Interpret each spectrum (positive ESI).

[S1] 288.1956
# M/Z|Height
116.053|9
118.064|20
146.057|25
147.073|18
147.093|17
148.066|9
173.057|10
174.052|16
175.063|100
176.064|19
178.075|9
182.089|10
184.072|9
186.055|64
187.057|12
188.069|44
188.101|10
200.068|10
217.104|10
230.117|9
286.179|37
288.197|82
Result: The ion is C18H26NO2+. This scan alone may not settle the call. tR 11.0 min.

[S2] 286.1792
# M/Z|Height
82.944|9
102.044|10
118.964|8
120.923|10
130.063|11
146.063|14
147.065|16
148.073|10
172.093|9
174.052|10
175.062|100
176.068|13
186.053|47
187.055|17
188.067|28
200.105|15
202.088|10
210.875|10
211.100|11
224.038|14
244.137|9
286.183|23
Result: Ion formula probably C18H24NO2+. tR 11.4 min.

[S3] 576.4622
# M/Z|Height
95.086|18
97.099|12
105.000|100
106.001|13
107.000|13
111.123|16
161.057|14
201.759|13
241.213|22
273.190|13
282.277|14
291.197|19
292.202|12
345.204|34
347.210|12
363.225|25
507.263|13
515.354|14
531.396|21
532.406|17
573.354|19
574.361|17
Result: Ion formula probably C32H66NO5S+. This scan alone may not settle the call. tR 10.9 min.

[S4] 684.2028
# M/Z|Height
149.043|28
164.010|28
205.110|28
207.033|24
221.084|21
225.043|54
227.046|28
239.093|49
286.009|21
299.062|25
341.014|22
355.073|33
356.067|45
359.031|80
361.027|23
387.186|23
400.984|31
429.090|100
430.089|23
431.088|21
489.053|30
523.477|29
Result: Likely siloxane background ion. This scan alone may not settle the call. Confidence 0.93. tR 11.0 min.

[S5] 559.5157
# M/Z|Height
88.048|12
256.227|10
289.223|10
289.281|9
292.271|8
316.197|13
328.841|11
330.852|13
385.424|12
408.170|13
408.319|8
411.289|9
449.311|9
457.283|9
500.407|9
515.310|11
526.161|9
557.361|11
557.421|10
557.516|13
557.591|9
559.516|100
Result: Ion formula probably C34H68N2NaO2+. This ion alone may not settle the call. tR 11.0 min.

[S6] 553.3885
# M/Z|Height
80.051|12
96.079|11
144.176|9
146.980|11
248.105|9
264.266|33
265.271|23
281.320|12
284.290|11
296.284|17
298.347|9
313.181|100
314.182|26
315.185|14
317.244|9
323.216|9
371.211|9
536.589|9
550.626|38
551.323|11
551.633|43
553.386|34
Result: Ion formula probably C30H58NaO5S+. This scan alone may not settle the call. Much of the strong signal is not assigned to this ion. tR 10.9 min.

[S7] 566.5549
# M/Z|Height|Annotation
99.881|5|
123.040|5|
161.126|5|
187.167|4|
227.144|5|
236.236|7|C16H30N+
252.273|8|
264.268|100|C18H34N+
265.272|28|
280.297|5|
281.303|9|
282.279|49|C18H36NO+
283.270|7|
284.292|6|
299.305|9|
309.328|8|
310.309|50|C20H40NO+
311.310|10|
312.313|12|
327.336|10|
445.291|5|
548.536|6|
Result: A weak lead: Cer 36:1;O2, C36H71NO3, [M+H]+. This scan alone may not settle the call. Confidence 0.69. tR 11.0 min.

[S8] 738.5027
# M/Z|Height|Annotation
120.965|25|
164.004|54|
184.074|76|
205.082|17|C10H14NaO3+
242.294|17|
257.111|17|
290.136|30|
295.088|22|
306.131|21|
308.150|100|C16H22NO5+
575.501|17|
597.487|27|
598.491|20|C33H70NNaO4P+
615.501|17|
627.482|17|
695.468|19|C37H69NaO8P+ (C2H5N lost)
734.482|31|
734.571|21|
735.457|37|
735.490|31|
736.459|22|
738.502|19|precursor
Result: Ion formula probably C39H74NNaO8P+. This scan alone may not settle the call. Confidence 0.74. tR 11.2 min.

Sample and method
Study organism: Homo sapiens
Mass spectrometer: maXis
Preparation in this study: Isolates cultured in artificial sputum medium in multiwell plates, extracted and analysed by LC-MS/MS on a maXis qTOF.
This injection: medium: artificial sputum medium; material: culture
Title: CF Strains ASM Media
Tags: Cystic Fibrosis, isolates, pathogen
